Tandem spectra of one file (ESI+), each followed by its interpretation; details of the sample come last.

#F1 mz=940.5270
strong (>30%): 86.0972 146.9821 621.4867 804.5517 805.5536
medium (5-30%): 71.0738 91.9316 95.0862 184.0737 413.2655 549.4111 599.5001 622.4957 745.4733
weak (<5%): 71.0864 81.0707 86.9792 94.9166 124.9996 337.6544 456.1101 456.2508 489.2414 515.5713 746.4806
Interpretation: Fragments with one fitting formula: 95.0862 C7H11+, 86.0972 C5H12N+. Elutes at 12.3 min.

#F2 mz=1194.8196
strong (>30%): 107.0497 [C7H7O+ hydroxybenzyl] 163.1119 [C11H15O+] 219.1745 [C15H23O+ (piece *Cc1cc(C(C)(C)C)c(O)c(C(C)(C)C)c1)] 563.2283 675.3531 [C40H51O9+] 731.4163 [C44H59O9+] 1194.8196 [precursor]
medium (5-30%): 83.0499 [C5H7O+] 149.0599 [C9H9O2+] 203.1433 [C14H19O+] 205.1227 [C13H17O2+] 220.1778 259.1694 [C17H23O2+] 415.1755 [C23H27O7+] 564.2318 619.2907 620.2937 676.3574 729.2903 [C41H45O12+] 732.4198 785.3538 [C45H53O12+] 787.4786 [C48H67O9+] 841.4156 [C49H61O12+] 842.4213 843.5422 [C52H75O9+] 897.4791 [C53H69O12+] 899.6059 [C56H83O9+] 953.5397 [C57H77O12+]
Interpretation: [M+NH4]+ of C73H108O12, probably Antioxidant 1010, CC(C)(C)c1cc(CCC(=O)OCC(COC(=O)CCc2cc(C(C)(C)C)c(O)c(C(C)(C)C)c2)(COC(=O)CCc2cc(C(C)(C)C)c(O)c(C(C)(C)C)c2)COC(=O)CCc2cc(C(C)(C)C)c(O)c(C(C)(C)C)c2)cc(C(C)(C)C)c1O. Elutes at 12.3 min.
Structure candidates for C73H108O12 [M+NH4]+, most likely first: Antioxidant 1010, CC(C)(C)c1cc(CCC(=O)OCC(COC(=O)CCc2cc(C(C)(C)C)c(O)c(C(C)(C)C)c2)(COC(=O)CCc2cc(C(C)(C)C)c(O)c(C(C)(C)C)c2)COC(=O)CCc2cc(C(C)(C)C)c(O)c(C(C)(C)C)c2)cc(C(C)(C)C)c1O 83%; something else 17%

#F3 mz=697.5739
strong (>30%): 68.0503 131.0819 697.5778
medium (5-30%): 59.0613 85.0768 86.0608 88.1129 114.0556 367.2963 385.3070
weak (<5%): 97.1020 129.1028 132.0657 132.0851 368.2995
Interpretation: Formula candidates: C40H77N2O7+ (91% of fragment height). The first would be C40H76N2O7 as [M+H]+. If C40H77N2O7+: peaks explained: 385.3070 C21H41N2O4+, 367.2963 C21H39N2O3+, 131.0819 C5H11N2O2+, 114.0556 C5H8NO2+, 88.1129 C5H14N+, 86.0608 C4H8NO+, 85.0768 C4H9N2+, 68.0503 C4H6N+, 59.0613 C2H7N2+. Elutes at 12.4 min.

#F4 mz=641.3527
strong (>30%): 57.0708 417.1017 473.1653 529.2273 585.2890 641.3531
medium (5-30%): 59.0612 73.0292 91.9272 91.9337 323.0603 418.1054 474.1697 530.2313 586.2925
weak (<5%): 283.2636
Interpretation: Mass differences fit C4H8 to 585.2890. Fragments with one fitting formula: 73.0292 C3H5O2+, 59.0612 C2H7N2+, 57.0708 C4H9+. Elutes at 12.4 min.

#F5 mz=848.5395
strong (>30%): 86.0971 [C5H12N+] 146.9820 [C2H5NaO4P+] 184.0738 780.5518 781.5562
medium (5-30%): 67.0550 [C5H7+] 71.0737 71.0862 [C5H11+] 81.0705 [C6H9+] 91.9334 95.0862 [C7H11+] 125.0002 575.5038 597.4883 598.4875 721.4772
weak (<5%): 59.0612 83.0861 109.1019 790.5724 848.5349
Interpretation: Best ion formula, uncertain: C45H80NNaO10P+. Another ion of the same compound would help confirm this. Elutes at 12.4 min.

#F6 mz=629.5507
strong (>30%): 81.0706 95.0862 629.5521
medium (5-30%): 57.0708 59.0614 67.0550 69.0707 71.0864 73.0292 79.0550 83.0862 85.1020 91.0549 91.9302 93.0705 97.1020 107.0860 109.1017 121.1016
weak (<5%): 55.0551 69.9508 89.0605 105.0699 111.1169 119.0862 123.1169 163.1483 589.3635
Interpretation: Formula candidates: C41H73O4+ (90% of fragment height); C36H73N2O6+ (96% of fragment height). The first would be C41H72O4 as [M+H]+. If C41H73O4+: assigned ions: 163.1483 C12H19+, 123.1169 C9H15+, 121.1016 C9H13+, 119.0862 C9H11+, 111.1169 C8H15+, 109.1017 C8H13+, 107.0860 C8H11+, 105.0699 C8H9+, 97.1020 C7H13+, 95.0862 C7H11+, 93.0705 C7H9+, 91.0549 C7H7+, 85.1020 C6H13+, 83.0862 C6H11+, 81.0706 C6H9+, 79.0550 C6H7+, 73.0292 C3H5O2+, 71.0864 C5H11+, 69.0707 C5H9+, 67.0550 C5H7+, 57.0708 C4H9+, 55.0551 C4H7+. Elutes at 12.4 min.

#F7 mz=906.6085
strong (>30%): 629.5515 [C41H73O4+] 630.5551
medium (5-30%): 67.0551 [C5H7+] 69.0707 [C5H9+] 71.0864 [C5H11+] 79.0549 [C6H7+] 81.0706 [C6H9+] 83.0862 [C6H11+] 85.1018 [C6H13+] 86.0971 91.0548 [C7H7+] 91.9292 93.0705 [C7H9+] 95.0862 [C7H11+] 97.1020 [C7H13+] 107.0860 [C8H11+] 109.1022 [C8H13+] 121.1016 [C9H13+] 123.1171 [C9H15+] 163.1486 [C12H19+] 184.0738 [C5H15NO4P+]
weak (<5%): 69.9510
Interpretation: Best ion formula, uncertain: C47H89NO13P+. Elutes at 12.4 min.

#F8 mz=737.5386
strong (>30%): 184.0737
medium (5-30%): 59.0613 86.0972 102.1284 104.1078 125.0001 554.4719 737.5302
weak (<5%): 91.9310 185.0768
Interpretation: Fragments with one fitting formula: 104.1078 C5H14NO+, 102.1284 C6H16N+, 86.0972 C5H12N+, 59.0613 C2H7N2+. Elutes at 12.4 min.

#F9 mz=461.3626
strong (>30%): 57.0708 [C4H9+] 59.0613 71.0864 [C5H11+] 85.1019 [C6H13+] 149.0236 [C8H5O3+]
medium (5-30%): 91.9285 91.9345 99.1175 [C7H15+]
weak (<5%): 86.1050 150.0270 167.0342
Interpretation: Tentatively CC(C)CCCCCCCCOC(=O)c1ccccc1C(=O)OCCCCCCCC(C)C or a related isomer (C29H48O4, [M+H]+). Elutes at 12.4 min.
Structure candidates for C29H48O4 [M+H]+, most likely first: CC(C)CCCCCCCCOC(=O)c1ccccc1C(=O)OCCCCCCCC(C)C 10%; 1-O-decyl 2-O-undecyl benzene-1,2-dicarboxylate, CCCCCCCCCCCOC(=O)c1ccccc1C(=O)OCCCCCCCCCC 8%; CC(C)CCCCCCCCCCOC(=O)c1ccccc1C(=O)OCCCCCC(C)C 5%; 1-O-decyl 2-O-(9-methyldecyl) benzene-1,2-dicarboxylate, CCCCCCCCCCOC(=O)c1ccccc1C(=O)OCCCCCCCCC(C)C 4%; 2-O-(8-methylnonyl) 1-O-undecyl benzene-1,2-dicarboxylate, CCCCCCCCCCCOC(=O)c1ccccc1C(=O)OCCCCCCCC(C)C 3%; something else 70%

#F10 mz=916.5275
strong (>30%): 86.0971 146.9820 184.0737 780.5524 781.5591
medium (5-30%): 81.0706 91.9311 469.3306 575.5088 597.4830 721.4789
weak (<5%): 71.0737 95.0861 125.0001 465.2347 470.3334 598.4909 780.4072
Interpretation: Fragments with one fitting formula: 86.0971 C5H12N+, 81.0706 C6H9+. Elutes at 12.4 min.

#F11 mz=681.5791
strong (>30%): 59.0612 [C2H7N2+] 70.0659 [C4H8N+] 91.9304 115.0871 [C5H11N2O+] 264.2692 [C18H34N+] 681.5784 [precursor]
medium (5-30%): 88.1129 [C5H14N+] 116.0709 [C5H10NO2+] 180.8712 209.0668 278.2779 359.9426 589.0950
Interpretation: C40H77N2O6+; most likely C40H76N2O6 as [M+H]+. No structure assigned. Elutes at 12.5 min.
Structure candidates for C40H76N2O6 [M+H]+, most likely first: CCCCCCCCCCCCCC(CC(=O)NC(CCCN)C(=O)O)OC(=O)CC(O)CCCCCCCC1CC1CCCCCC 30%; CCCCCCCCCCCCCC(CC(=O)NC(CCCN)C(=O)O)OC(=O)C(O)CCCCCCCCC1CC1CCCCCC 19%; something else 51%

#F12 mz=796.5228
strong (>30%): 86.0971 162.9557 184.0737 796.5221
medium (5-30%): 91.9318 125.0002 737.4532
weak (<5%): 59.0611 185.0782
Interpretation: Mass differences fit C3H9N to 737.4532. Fragments with one fitting formula: 86.0971 C5H12N+. Elutes at 12.5 min.

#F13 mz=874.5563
strong (>30%): 67.0551 [C5H7+] 69.0707 [C5H9+] 71.0864 [C5H11+] 81.0707 [C6H9+] 83.0863 [C6H11+] 86.0971 [C5H12N+] 95.0862 [C7H11+] 109.1018 [C8H13+] 146.9820 [C2H5NaO4P+] 184.0738 575.5031 576.5081 577.5187 601.5197
medium (5-30%): 79.0551 [C6H7+] 85.1019 [C6H13+] 93.0705 [C7H9+] 97.1019 [C7H13+] 107.0862 [C8H11+] 121.1014 [C9H13+] 123.1169 [C9H15+] 135.1173 [C10H15+] 263.2383 [C18H31O+] 578.5214 600.5057 602.5229 758.5646 806.5643
Interpretation: Best ion formula, uncertain: C47H82NNaO10P+. Another ion of the same compound would help confirm this. Elutes at 12.5 min.

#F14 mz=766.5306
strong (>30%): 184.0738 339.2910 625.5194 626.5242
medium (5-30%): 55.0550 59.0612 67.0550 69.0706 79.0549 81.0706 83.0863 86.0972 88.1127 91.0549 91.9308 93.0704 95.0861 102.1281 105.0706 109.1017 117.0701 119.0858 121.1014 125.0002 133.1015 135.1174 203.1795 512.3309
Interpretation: Fragments with one fitting formula: 135.1174 C10H15+, 133.1015 C10H13+, 121.1014 C9H13+, 119.0858 C9H11+, 117.0701 C9H9+, 109.1017 C8H13+, 105.0706 C8H9+, 102.1281 C6H16N+, 95.0861 C7H11+, 93.0704 C7H9+, 91.0549 C7H7+, 88.1127 C5H14N+, 86.0972 C5H12N+, 83.0863 C6H11+, 81.0706 C6H9+, 79.0549 C6H7+, 69.0706 C5H9+, 67.0550 C5H7+, 59.0612 C2H7N2+, 55.0550 C4H7+. Commonly read as 91.0549 (benzyl or tropylium), though other structures fit. Elutes at 12.5 min.

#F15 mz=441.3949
strong (>30%): 59.0613
medium (5-30%): 57.0707 [C4H9+] 71.0863 [C5H11+] 85.1019 [C6H13+] 88.1126 101.0604 [C5H9O2+] 111.0445 [C6H7O2+] 129.0551 [C6H9O3+] 147.0654 [C6H11O4+]
weak (<5%): 91.9307
Interpretation: C27H53O4+; most likely C27H52O4 as [M+H]+. No structure assigned. Elutes at 12.5 min.
Structure candidates for C27H52O4 [M+H]+, most likely first: CCCCCCCCCCCCCOC(=O)CCCCC(=O)OCCCCCCCC (in silico) 14%; something else 86%

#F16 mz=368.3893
strong (>30%): 368.3888 [precursor]
medium (5-30%): 60.0453 [C2H6NO+]
weak (<5%): 50.0032 57.0708 [C4H9+] 59.0612 71.0862 [C5H11+] 85.1019 [C6H13+] 88.1127 [C5H14N+] 91.9304 354.3138
Interpretation: C24H50NO+; most likely C24H49NO as [M+H]+. No structure assigned. Elutes at 12.6 min.
Structure candidates for C24H49NO [M+H]+, most likely first: N-docosylacetamide, CCCCCCCCCCCCCCCCCCCCCCNC(C)=O 50%; something else 50%

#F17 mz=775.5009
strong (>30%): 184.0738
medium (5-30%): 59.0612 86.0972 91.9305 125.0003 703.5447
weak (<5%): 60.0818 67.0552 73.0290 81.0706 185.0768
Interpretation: Fragments with one fitting formula: 86.0972 C5H12N+, 59.0612 C2H7N2+. Elutes at 12.6 min.

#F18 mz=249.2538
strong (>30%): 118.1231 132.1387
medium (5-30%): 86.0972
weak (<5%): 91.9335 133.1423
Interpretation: Fragments with one fitting formula: 132.1387 C7H18NO+, 118.1231 C6H16NO+. Elutes at 12.6 min.

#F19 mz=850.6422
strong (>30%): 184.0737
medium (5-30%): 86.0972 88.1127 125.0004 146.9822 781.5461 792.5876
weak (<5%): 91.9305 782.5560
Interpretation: Fragments with one fitting formula: 88.1127 C5H14N+, 86.0972 C5H12N+. Elutes at 12.6 min.

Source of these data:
Source: Homo sapiens
Mass spectrometer: Q-Exactive
Preparation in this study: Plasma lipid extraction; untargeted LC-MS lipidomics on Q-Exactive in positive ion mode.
Method: positive mode LC-MS, Q-Exactive
Material: plasma
Clinical group: normal control
Title: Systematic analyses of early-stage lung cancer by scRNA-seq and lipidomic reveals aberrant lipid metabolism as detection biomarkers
